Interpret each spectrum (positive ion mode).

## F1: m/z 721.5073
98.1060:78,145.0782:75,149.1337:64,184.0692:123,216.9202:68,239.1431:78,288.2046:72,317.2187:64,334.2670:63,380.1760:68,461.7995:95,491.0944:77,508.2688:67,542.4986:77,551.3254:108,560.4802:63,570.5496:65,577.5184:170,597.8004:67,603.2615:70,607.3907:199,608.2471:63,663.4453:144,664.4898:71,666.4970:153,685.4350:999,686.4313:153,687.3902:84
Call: Tentative composition C38H74O10P+. A better scan would help confirm this. Much of the strong signal is not assigned to this ion. RT = 13.0 min

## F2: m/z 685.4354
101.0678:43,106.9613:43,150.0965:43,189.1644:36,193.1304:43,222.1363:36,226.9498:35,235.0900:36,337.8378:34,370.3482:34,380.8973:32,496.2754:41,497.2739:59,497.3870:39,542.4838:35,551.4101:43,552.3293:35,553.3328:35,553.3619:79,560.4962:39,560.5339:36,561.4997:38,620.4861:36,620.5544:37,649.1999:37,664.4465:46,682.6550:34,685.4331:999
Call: The ion is C42H63NaO4P+. This ion alone may not settle the call. RT = 12.9 min

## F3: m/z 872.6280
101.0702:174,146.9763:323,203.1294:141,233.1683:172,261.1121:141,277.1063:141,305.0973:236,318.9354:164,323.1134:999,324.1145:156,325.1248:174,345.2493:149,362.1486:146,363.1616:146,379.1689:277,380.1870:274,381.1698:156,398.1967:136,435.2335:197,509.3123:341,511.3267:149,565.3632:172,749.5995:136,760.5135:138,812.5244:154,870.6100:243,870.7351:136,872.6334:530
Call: Small ions: 101.0702 C4H9N2O+. RT = 12.1 min

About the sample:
Organism listed for the study: Homo sapiens
Acquired on: maXis
Preparation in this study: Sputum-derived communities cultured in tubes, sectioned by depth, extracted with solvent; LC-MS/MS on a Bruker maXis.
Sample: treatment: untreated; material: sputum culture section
Study: 3D WinCF Tubes
Keywords: cystic fibrosis
MassIVE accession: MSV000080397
